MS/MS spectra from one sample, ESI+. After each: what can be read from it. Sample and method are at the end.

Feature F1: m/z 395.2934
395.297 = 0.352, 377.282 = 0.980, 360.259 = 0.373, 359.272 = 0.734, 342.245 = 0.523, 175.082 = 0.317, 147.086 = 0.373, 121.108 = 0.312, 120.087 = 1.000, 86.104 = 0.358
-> Ion C22H39N2O4+, likely [M+H]+ of C22H38N2O4; structure open. Much of the strong signal is not assigned to this ion. RT 238 s.

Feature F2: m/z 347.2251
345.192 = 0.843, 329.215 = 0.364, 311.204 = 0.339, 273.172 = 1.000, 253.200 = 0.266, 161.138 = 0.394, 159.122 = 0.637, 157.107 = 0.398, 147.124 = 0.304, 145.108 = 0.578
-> Composition C21H31O4+; not identified further. Much of the strong signal is not assigned to this ion. RT 238 s.

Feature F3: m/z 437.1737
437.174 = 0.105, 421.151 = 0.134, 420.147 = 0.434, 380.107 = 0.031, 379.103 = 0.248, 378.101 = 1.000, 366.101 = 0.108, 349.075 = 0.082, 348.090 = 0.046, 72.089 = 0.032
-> Mass differences fit NH3 to 420.147, C3H9N to 378.101. Tentative formulas, best first: C24H25N2O6+ (score 0.57, explains 70%). Assuming C24H25N2O6+: fragment formulas: 420.147 C24H22NO6+, 378.101 C21H16NO6+, 366.101 C20H16NO6+, 349.075 C20H13O6+, 348.090 C20H14NO5+. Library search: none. RT 239 s.

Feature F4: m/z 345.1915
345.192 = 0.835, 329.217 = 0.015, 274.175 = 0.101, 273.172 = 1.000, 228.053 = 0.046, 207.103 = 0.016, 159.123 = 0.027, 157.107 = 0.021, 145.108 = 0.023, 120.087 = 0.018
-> Ion formula probably C21H29O2S+. A better scan would help confirm this. Much of the strong signal is not assigned to this ion. RT 240 s.

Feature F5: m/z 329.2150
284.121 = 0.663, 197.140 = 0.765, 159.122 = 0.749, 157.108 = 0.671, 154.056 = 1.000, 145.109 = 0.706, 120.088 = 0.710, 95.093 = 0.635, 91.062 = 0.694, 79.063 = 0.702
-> Composition C21H29O3+; not identified further. A better scan would help confirm this. Much of the strong signal is not assigned to this ion. RT 241 s.

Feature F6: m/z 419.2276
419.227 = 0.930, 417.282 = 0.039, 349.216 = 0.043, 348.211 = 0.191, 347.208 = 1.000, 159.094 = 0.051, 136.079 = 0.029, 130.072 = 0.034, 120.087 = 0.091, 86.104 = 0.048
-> Ion formula probably C21H31N4O5+. Possibly formed in the source. RT 242 s.
Fragment ions: 159.094: C10H11N2+; 347.208: C18H27N4O3+ loss of C3H4O2; 419.227: C21H31N4O5+ precursor

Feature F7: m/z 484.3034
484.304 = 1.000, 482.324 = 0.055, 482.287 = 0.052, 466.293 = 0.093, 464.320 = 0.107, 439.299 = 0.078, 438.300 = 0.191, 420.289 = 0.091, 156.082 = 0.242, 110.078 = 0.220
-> Mass differences fit H2O to 466.293, CH2O2 to 438.300, CH2O2 + H2O to 420.289. Low-mass fragments fit 156.082 C11H10N+. Formula: undetermined. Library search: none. RT 243 s.

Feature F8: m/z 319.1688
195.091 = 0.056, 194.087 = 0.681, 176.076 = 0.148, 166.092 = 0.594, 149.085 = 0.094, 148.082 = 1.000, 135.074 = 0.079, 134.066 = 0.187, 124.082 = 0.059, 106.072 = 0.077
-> Composition C17H23N2O4+; not identified further. A better scan would help confirm this. Much of the strong signal is not assigned to this ion. RT 244 s.

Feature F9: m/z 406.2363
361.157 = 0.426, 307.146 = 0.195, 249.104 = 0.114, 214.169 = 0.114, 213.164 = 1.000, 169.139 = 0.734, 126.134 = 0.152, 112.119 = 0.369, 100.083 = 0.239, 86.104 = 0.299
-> Ion formula probably C21H32N3O5+. A better scan would help confirm this. Much of the strong signal is not assigned to this ion. RT 245 s.

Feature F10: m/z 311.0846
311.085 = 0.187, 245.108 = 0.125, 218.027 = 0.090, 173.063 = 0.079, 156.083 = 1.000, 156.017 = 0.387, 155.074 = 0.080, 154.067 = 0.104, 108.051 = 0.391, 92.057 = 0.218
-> [M+H]+ of C12H14N4O4S, probably Sulfadimethoxine, COc1cc(NS(=O)(=O)c2ccc(N)cc2)nc(OC)n1. Class: Benzene and substituted derivatives. RT 247 s.
Fragment ions: 156.083: C11H10N+; 173.063: C8H13O2S+; 218.027: C11H8NO2S+ loss of CH7N3O2; 311.085: C12H15N4O4S+ precursor
Structure candidates for C12H14N4O4S [M+H]+, most likely first: Sulfadimethoxine, COc1cc(NS(=O)(=O)c2ccc(N)cc2)nc(OC)n1 80%; Sulfadoxine, COc1ncnc(NS(=O)(=O)c2ccc(N)cc2)c1OC 8%; sulphamoprine, COc1cc(OC)nc(NS(=O)(=O)c2ccc(N)cc2)n1 7%; something else 5%

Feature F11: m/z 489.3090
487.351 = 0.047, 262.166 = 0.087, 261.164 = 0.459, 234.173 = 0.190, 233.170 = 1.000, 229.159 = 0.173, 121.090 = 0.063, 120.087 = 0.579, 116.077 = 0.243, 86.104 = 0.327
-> Ion C26H41N4O5+, likely [M+H]+ of C26H40N4O5; structure open. Much of the strong signal is not assigned to this ion. RT 247 s.

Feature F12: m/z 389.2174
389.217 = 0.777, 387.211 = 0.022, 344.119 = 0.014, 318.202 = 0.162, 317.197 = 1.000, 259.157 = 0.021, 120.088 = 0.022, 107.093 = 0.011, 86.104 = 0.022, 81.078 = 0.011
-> Ion formula probably C17H34NaO8+. RT 250 s.
Structure candidates for C17H34O8 [M+Na]+, most likely first: CCCCOCCOCCOCCOCCOCCOCCC(=O)O 37%; something else 63%

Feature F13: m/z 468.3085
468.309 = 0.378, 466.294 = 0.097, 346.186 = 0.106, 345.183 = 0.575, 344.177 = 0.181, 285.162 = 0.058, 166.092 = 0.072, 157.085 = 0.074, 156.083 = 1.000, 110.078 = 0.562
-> Ion formula probably C24H42N3O6+. A better scan would help confirm this. Much of the strong signal is not assigned to this ion. RT 250 s.

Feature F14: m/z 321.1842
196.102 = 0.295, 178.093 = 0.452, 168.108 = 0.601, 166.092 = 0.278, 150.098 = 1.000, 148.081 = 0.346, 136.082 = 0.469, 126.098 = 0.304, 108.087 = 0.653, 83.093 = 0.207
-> Ion formula probably C17H25N2O4+. This spectrum alone may not be enough to confirm it. Much of the strong signal is not assigned to this ion. RT 252 s.

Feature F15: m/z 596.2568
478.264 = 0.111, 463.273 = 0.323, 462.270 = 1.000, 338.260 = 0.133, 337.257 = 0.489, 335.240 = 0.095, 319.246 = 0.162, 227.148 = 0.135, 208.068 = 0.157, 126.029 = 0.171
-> Tentatively 3-Sulfocholyltaurine, CC(CCC(=O)NCCS(=O)(=O)O)C1CCC2C3C(O)CC4CC(OS(=O)(=O)O)CCC4(C)C3CC(O)C12C or a related isomer (C26H45NO10S2, [M+H]+). Class: Steroids and steroid derivatives. RT 252 s.
Fragment ions: 227.148: C13H23OS+
Structure candidates for C26H45NO10S2 [M+H]+, most likely first: 3-Sulfocholyltaurine, CC(CCC(=O)NCCS(=O)(=O)O)C1CCC2C3C(O)CC4CC(OS(=O)(=O)O)CCC4(C)C3CC(O)C12C 40%; CC(CCC(=O)NCCS(=O)(=O)O)C1CCC2C3C(OS(=O)(=O)O)CC4CC(O)CCC4(C)C3CC(O)C12C 13%; CC(CCC(=O)NCCS(=O)(=O)O)C1CCC2C3C(OS(=O)(=O)O)C(O)C4CC(O)CCC4(C)C3CCC12C 6%; something else 41%

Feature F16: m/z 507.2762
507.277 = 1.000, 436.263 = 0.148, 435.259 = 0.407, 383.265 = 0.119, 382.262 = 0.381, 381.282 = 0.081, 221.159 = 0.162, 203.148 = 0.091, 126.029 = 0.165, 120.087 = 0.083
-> Ion formula probably C23H43N2O8S+. RT 253 s.
Fragment ions: 203.148: C11H23OS+; 221.159: C11H25O2S+; 435.259: C20H39N2O6S+ loss of C3H4O2

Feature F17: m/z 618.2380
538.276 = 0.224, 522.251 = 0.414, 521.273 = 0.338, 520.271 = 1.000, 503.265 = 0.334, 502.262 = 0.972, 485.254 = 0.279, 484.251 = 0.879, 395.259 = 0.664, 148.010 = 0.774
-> Tentatively 3-Sulfocholyltaurine, CC(CCC(=O)NCCS(=O)(=O)O)C1CCC2C3C(O)CC4CC(OS(=O)(=O)O)CCC4(C)C3CC(O)C12C or a related isomer (C26H45NO10S2, [M+Na]+). Class: Steroids and steroid derivatives. RT 254 s.
Fragment ions: 520.271: C26H43NNaO6S+ loss of H2O4S; 522.251: C25H41NNaO7S+ loss of CH4O3S; 538.276: C24H44NO10S+ loss of C2HNaS
Structure candidates for C26H45NO10S2 [M+Na]+, most likely first: 3-Sulfocholyltaurine, CC(CCC(=O)NCCS(=O)(=O)O)C1CCC2C3C(O)CC4CC(OS(=O)(=O)O)CCC4(C)C3CC(O)C12C 13%; CC(CCC(=O)NCCS(=O)(=O)O)C1CCC2C3C(OS(=O)(=O)O)CC4CC(O)CCC4(C)C3CC(O)C12C 9%; CC(CCC(=O)NCCS(=O)(=O)O)C1CCC2C3C(OS(=O)(=O)O)C(O)C4CC(O)CCC4(C)C3CCC12C 7%; something else 71%

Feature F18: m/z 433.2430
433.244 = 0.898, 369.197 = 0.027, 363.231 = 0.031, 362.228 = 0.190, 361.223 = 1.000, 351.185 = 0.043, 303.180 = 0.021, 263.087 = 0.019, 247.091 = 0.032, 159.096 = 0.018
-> Ion C19H38NaO9+, likely [M+Na]+ of C19H38O9; structure open. RT 255 s.
Structure candidates for C19H38O9 [M+Na]+, most likely first: CCCCOCCOCCOCCOCCOCCOCCOCCC(=O)O 23%; something else 77%

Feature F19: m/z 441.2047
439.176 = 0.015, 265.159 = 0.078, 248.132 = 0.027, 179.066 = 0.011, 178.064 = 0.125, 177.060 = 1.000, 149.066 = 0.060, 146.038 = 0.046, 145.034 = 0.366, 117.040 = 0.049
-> Composition C24H29N2O6+; not identified further. A better scan would help confirm this. Much of the strong signal is not assigned to this ion. RT 260 s.

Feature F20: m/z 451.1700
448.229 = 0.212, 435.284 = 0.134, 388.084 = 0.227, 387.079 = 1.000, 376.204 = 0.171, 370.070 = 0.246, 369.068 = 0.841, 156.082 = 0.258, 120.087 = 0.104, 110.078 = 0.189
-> Low-mass fragments fit 156.082 C11H10N+. Formula: undetermined. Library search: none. RT 260 s.

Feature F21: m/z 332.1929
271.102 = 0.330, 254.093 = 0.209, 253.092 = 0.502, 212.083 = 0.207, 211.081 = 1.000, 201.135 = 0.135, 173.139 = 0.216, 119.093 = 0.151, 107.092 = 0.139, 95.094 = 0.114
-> Ion formula probably C16H30NO4S+. A better scan would help confirm this. Much of the strong signal is not assigned to this ion. RT 261 s.

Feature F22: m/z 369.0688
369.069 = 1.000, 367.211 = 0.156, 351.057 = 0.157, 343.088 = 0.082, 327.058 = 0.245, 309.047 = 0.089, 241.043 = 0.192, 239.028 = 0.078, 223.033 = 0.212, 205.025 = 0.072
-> Mass differences fit H2O to 351.057, C2H2O to 327.058, C2H4O2 to 309.047. Tentative formulas, best first: C13H13N4O9+ (score 0.14, explains 73%); C16H18ClN2O4S+ (score 0.14, explains 77%). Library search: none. RT 262 s.

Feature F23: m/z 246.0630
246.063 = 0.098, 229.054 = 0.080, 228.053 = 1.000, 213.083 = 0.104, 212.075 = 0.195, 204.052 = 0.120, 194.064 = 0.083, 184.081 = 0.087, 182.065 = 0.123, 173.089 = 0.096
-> Mass differences fit H2O to 228.053, H2S to 212.075, C2H2O to 204.052. Tentative formulas, best first: C10H16NO2S2+ (score 0.19, explains 79%). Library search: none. RT 264 s.

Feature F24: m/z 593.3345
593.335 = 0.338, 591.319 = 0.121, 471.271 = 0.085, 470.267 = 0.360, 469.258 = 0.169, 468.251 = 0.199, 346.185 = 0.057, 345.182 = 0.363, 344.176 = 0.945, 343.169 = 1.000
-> Ion C33H45N4O6+, likely [M+H]+ of C33H44N4O6; structure open. Class: Tetrapyrroles and derivatives. RT 266 s.
Fragment ions: 468.251: C26H34N3O5+; 469.258: C28H37O6+; 470.267: C26H36N3O5+; 593.335: C33H45N4O6+ precursor
Structure candidates for C33H44N4O6 [M+H]+, most likely first: CCC1=C(C)C(=O)NC1CC1=NC(=Cc2[nH]c(CC3NC(=O)C(CC)C3C)c(C)c2CCC(=O)O)C(CCC(=O)O)=C1C (in silico) 12%; CCC=C(C)C(Cc1[nH]c(C=C2N=C(CC3NC(=O)C(C)=C3CC)C(C)=C2CCC(=O)O)c(CCC(=O)O)c1C)NC=O 4%; something else 84%

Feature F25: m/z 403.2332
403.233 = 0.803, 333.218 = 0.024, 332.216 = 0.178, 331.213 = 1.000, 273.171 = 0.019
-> Ion C18H36NaO8+, likely [M+Na]+ of C18H36O8; structure open. RT 267 s.
Structure candidates for C18H36O8 [M+Na]+, most likely first: CC(O)COC(C)COC(C)COC(C)COC(C)COCCC(=O)O 30%; CCC(C)COCCOCCOCCOCCOCCOCCC(=O)O 12%; CC(O)COC(C)COC(C)COC(C)COC(C)COC(C)C(=O)O (in silico) 3%; something else 55%

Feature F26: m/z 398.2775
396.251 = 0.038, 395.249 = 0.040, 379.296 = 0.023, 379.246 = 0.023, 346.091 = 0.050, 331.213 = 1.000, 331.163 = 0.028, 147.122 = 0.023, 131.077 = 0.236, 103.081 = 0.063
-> Ion C18H40NO8+, likely [M+NH4]+ of C18H36O8; structure open. This ion alone may not settle the call. RT 268 s.
Fragment ions: 331.213: C17H31O6+ loss of CH9NO2

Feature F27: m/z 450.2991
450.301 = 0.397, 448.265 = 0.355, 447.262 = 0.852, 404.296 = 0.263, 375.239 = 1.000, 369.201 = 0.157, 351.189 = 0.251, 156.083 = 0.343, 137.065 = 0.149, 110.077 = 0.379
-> Ion formula probably C24H40N3O5+. A better scan would help confirm this. RT 270 s.

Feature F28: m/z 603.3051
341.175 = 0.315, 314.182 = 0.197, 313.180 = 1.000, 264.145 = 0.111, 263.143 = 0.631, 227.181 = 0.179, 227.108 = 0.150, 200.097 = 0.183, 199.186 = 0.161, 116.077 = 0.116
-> Ion formula probably C30H43N4O9+. RT 274 s.
Fragment ions: 227.108: C15H15O2+; 227.181: C17H23+; 263.143: C19H19O+

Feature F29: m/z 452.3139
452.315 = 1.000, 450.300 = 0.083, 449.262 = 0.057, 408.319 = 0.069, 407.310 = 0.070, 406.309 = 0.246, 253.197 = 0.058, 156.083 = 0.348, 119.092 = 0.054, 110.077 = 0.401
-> Composition C24H42N3O5+; not identified further. A better scan would help confirm this. RT 275 s.

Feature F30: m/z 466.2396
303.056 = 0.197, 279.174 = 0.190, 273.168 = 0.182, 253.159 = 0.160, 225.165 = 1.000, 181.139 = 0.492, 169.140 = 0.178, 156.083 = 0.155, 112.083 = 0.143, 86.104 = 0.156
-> Ion C23H36N3O5S+, likely [M+H]+ of C23H35N3O5S; structure open. A better scan would help confirm this. RT 275 s.
Fragment ions: 156.083: C11H10N+; 225.165: C17H21+

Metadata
Species: Mus musculus
Instrument: impact
Material: feces
Time: day 64 post-infection
Treatment: Trypanosoma cruzi infection (CL+Luc)
Method: LC-MS C18 positive ESI, maXis Impact
Infection phase: post
Health: Chagas disease (infected)
Extract: 50% methanol
Latitude and longitude as deposited: 32.84 N, 117.26 W
